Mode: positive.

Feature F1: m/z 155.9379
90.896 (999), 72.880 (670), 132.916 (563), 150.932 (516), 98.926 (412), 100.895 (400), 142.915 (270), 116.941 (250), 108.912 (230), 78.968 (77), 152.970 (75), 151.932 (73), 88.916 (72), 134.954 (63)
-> Likely inorganic or metal-containing ion. It comes off at 0.1 min.

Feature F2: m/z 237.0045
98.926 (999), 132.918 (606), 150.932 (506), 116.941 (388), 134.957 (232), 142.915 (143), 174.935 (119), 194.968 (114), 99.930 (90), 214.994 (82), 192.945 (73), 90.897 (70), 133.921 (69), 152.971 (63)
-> Likely inorganic or metal-containing ion. It comes off at 0.2 min.

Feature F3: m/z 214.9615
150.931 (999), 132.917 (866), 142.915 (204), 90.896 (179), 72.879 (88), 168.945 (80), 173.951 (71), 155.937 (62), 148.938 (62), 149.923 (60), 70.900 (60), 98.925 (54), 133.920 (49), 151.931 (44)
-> Likely inorganic or metal-containing ion. It comes off at 0.2 min.

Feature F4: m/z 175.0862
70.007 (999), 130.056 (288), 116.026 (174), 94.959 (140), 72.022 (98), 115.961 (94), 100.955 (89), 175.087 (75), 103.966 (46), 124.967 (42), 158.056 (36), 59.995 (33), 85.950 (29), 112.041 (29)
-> Likely inorganic or metal-containing ion. This scan alone may not settle the call. It comes off at 0.3 min.

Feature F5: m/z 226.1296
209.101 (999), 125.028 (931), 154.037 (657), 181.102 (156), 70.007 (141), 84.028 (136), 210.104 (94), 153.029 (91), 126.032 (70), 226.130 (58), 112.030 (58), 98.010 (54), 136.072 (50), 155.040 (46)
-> Losses from the precursor: NH3 to 209.101. No formula scored well. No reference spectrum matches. It comes off at 0.4 min.

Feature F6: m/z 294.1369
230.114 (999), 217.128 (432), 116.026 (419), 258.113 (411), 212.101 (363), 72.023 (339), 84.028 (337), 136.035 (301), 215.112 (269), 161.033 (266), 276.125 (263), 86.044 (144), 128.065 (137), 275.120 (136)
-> Losses from the precursor: H2O to 276.125. No formula scored well. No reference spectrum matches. It comes off at 0.4 min.

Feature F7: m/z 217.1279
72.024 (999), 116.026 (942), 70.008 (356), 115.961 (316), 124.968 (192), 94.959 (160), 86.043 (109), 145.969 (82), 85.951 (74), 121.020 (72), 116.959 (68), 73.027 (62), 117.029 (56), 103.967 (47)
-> Likely inorganic or metal-containing ion. This scan alone may not settle the call. It comes off at 0.4 min.

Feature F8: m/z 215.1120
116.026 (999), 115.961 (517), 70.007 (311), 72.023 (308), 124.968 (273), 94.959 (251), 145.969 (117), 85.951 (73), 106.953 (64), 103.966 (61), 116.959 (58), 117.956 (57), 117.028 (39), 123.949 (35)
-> Likely inorganic or metal-containing ion. This scan alone may not settle the call. It comes off at 0.6 min.

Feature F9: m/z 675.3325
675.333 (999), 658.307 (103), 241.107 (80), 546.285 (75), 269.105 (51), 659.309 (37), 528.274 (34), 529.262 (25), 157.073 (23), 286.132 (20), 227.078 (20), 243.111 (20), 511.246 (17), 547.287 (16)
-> Losses from the precursor: NH3 to 658.307, C5H7NO3 to 546.285. No formula scored well. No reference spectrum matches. It comes off at 0.7 min.

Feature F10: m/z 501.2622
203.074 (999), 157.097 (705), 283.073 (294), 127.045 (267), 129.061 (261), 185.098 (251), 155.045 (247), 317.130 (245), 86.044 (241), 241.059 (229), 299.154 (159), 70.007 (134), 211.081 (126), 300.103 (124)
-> No formula scored well. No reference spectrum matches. It comes off at 0.8 min.

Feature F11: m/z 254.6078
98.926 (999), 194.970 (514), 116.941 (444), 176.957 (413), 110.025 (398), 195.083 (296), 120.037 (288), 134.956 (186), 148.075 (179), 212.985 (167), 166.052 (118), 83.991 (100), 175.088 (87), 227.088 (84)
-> Likely inorganic or metal-containing ion. This scan alone may not settle the call. It comes off at 0.8 min.

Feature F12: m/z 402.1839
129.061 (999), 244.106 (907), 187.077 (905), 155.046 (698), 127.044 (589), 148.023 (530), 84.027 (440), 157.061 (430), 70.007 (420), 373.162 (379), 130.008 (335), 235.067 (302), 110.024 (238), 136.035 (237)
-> No formula scored well. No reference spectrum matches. It comes off at 0.9 min.

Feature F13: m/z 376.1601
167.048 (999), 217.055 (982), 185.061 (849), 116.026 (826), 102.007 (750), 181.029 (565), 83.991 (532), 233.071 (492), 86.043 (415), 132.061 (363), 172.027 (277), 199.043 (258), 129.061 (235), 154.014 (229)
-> No formula scored well. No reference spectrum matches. It comes off at 1.0 min.

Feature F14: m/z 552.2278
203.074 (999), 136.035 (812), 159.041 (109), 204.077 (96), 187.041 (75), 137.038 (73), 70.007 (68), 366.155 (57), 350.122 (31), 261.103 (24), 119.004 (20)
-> No formula scored well. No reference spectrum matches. It comes off at 1.0 min.

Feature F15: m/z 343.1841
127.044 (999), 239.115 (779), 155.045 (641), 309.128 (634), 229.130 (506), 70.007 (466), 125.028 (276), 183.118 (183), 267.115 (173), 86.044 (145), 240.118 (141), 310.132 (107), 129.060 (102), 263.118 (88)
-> No formula scored well. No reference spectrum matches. It comes off at 1.1 min.

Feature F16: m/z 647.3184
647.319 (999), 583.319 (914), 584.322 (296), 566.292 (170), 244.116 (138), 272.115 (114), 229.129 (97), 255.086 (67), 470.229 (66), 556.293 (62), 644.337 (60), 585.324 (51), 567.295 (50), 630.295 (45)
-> Ranked ion formulas (unconfirmed): C25H51N4O13S+, score 0.13. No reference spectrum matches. It comes off at 1.2 min.

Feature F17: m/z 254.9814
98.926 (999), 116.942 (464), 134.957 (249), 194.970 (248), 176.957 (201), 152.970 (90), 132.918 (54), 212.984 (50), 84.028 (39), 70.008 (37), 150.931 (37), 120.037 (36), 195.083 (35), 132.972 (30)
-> Likely inorganic or metal-containing ion. It comes off at 1.2 min.

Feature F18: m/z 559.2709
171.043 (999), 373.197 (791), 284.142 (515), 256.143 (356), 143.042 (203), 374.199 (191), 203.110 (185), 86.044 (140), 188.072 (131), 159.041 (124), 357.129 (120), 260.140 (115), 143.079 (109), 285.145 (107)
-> Ranked ion formulas (unconfirmed): C30H38F3N4OS+, score 0.08. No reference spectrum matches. It comes off at 1.3 min.

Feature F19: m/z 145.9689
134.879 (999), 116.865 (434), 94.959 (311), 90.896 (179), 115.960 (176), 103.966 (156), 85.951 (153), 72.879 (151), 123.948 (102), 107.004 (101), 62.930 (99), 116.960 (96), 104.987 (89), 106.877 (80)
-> Likely inorganic or metal-containing ion. It comes off at 1.6 min.

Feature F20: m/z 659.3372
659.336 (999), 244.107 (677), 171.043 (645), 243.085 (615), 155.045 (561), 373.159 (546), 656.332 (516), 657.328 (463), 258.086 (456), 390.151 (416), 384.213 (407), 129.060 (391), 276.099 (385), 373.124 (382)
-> No formula scored well. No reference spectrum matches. It comes off at 2.2 min.

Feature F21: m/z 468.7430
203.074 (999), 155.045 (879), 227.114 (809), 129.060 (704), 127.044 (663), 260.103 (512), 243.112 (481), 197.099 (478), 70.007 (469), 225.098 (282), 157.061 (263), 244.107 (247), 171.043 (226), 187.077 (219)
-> No formula scored well. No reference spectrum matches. It comes off at 2.3 min.

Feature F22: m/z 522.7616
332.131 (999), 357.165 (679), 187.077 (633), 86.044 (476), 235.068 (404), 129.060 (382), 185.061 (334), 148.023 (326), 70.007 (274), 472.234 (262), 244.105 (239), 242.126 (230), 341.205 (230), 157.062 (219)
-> No formula scored well. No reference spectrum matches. It comes off at 2.4 min.

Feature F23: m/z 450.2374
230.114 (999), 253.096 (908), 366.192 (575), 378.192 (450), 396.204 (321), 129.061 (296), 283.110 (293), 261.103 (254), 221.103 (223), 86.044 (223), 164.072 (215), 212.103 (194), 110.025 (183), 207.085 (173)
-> Losses from the precursor: 3 H2O to 396.204. No formula scored well. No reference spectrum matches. It comes off at 2.4 min.

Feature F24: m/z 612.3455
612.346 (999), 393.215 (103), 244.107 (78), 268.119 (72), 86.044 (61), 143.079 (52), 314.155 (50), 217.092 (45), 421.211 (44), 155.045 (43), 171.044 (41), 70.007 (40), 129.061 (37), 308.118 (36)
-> No formula scored well. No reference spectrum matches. It comes off at 2.6 min.

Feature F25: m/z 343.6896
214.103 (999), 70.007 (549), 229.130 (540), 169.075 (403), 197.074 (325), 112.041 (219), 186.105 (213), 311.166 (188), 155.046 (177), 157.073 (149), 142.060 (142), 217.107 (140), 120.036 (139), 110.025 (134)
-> No formula scored well. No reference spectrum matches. It comes off at 3.1 min.

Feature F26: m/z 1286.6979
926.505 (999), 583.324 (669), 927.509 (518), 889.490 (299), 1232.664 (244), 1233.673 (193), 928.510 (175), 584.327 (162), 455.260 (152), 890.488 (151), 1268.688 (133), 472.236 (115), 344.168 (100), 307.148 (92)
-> Losses from the precursor: H2O to 1268.688, 3 H2O to 1232.664. No formula scored well. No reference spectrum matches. It comes off at 3.4 min.

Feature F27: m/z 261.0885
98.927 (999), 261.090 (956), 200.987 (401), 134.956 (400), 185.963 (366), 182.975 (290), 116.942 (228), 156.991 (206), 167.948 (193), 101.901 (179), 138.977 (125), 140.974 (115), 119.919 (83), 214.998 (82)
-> Likely inorganic or metal-containing ion. This scan alone may not settle the call. It comes off at 3.8 min.

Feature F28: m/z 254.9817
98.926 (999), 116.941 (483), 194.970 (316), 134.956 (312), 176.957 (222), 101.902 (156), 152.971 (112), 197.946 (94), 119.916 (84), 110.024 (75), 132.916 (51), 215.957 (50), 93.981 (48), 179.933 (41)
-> Likely inorganic or metal-containing ion. It comes off at 3.9 min.

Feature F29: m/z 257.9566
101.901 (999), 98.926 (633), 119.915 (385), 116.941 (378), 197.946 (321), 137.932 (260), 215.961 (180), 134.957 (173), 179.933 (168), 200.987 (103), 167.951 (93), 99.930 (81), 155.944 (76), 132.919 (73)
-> Likely inorganic or metal-containing ion. It comes off at 4.1 min.

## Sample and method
Source: Bacteroides thetaiotaomicron
Instrument: impact HD
Medium: diluted BHI
Treatment: no supplement (control)
Setting: anaerobic
Strain: VPI-5482
Extract: 50% methanol-water
Time: 48 h
Project: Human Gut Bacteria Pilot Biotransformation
